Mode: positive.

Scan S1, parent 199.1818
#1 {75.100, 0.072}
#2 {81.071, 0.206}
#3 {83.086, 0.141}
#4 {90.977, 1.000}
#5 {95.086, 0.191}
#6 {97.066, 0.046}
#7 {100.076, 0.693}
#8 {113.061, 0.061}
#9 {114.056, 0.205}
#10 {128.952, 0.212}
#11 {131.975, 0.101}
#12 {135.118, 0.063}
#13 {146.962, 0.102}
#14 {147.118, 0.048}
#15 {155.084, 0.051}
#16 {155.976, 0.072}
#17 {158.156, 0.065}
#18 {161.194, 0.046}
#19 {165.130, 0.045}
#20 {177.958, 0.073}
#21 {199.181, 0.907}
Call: Small ions: 158.156 C9H20NO+, 95.086 C7H11+, 83.086 C6H11+, 81.071 C6H9+. Retention 7.1 min.

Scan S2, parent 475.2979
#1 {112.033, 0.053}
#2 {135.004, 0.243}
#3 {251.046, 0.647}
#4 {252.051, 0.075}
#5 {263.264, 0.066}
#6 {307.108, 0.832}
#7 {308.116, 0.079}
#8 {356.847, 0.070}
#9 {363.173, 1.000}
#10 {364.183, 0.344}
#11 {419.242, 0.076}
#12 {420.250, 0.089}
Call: Ion C28H44O4P+, likely [M+H]+ of C28H43O4P; structure open. Estimated probability 0.87. Retention 7.1 min.
Candidates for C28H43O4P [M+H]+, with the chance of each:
  bis(2,4-ditert-butylphenyl) hydrogen phosphate, CC(C)(C)c1ccc(OP(=O)(O)Oc2ccc(C(C)(C)C)cc2C(C)(C)C)c(C(C)(C)C)c1 30%
  bis(2,6-ditert-butylphenyl) hydrogen phosphate, CC(C)(C)c1cccc(C(C)(C)C)c1OP(=O)(O)Oc1c(C(C)(C)C)cccc1C(C)(C)C 7%
  CC(C)(C)CC(C)(C)c1ccc(OP(=O)(O)Oc2ccc(C(C)(C)CC(C)(C)C)cc2)cc1 4%
  bis(3,5-ditert-butylphenyl) hydrogen phosphate, CC(C)(C)c1cc(OP(=O)(O)Oc2cc(C(C)(C)C)cc(C(C)(C)C)c2)cc(C(C)(C)C)c1 3%
  something else 56%

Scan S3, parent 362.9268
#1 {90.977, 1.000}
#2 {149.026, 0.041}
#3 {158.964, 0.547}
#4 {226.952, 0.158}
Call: Likely salt cluster ion: C5H5O10Na6+. Estimated probability 0.94. Retention 7.2 min.

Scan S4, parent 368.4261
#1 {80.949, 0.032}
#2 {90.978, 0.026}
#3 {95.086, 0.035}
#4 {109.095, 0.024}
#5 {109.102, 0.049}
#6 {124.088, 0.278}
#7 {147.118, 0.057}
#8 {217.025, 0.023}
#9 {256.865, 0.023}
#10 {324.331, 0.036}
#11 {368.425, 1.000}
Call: Small ions: 109.102 C8H13+, 95.086 C7H11+. Retention 7.2 min.

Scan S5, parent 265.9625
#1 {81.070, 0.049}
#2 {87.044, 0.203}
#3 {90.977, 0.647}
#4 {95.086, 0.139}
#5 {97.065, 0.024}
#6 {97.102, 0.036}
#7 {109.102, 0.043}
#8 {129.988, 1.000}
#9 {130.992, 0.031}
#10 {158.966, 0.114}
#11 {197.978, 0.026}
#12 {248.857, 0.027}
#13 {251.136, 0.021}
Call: Reads as inorganic or metal-containing ion. Estimated probability 0.80. Retention 7.1 min.

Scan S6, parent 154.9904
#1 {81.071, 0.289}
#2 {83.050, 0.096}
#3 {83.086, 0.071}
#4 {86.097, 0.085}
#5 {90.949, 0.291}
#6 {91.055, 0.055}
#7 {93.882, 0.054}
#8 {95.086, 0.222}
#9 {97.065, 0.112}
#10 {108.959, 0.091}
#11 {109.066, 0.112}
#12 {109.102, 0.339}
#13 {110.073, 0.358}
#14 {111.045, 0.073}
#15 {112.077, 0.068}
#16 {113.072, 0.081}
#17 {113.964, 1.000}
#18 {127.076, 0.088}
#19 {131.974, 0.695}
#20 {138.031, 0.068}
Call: Likely iron adduct ion: FeC4H7N2O+. Estimated probability 0.92. Retention 7.2 min.

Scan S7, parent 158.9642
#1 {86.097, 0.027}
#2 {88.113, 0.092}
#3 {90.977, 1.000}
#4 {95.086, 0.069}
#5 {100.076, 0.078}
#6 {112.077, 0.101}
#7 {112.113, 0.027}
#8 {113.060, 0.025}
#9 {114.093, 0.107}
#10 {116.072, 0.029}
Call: No confident match or formula. Retention 7.1 min.

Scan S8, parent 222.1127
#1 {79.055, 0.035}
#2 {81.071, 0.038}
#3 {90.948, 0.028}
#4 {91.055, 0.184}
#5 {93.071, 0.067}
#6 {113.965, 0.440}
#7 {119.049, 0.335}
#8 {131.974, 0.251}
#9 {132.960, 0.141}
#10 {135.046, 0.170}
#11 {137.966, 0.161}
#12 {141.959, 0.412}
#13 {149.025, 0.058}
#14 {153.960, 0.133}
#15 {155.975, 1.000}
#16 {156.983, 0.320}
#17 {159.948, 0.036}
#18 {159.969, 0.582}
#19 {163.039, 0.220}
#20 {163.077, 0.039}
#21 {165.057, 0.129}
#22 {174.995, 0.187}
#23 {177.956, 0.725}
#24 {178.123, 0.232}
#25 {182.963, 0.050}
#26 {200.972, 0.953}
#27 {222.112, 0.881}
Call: Losses from the precursor: CO2 to 178.123, C3H9N to 163.039. Best ion formula, uncertain: C12H16NO3+. The call may need more than this one scan. Some main peaks are unassigned, so the spectrum may be mixed. Retention 7.1 min.

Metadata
Acquired on: Q Exactive
Study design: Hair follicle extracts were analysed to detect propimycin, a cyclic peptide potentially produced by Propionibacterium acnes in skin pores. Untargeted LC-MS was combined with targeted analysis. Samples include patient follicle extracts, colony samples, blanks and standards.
Run type: blank
Data set: hair follicles propimycin detection
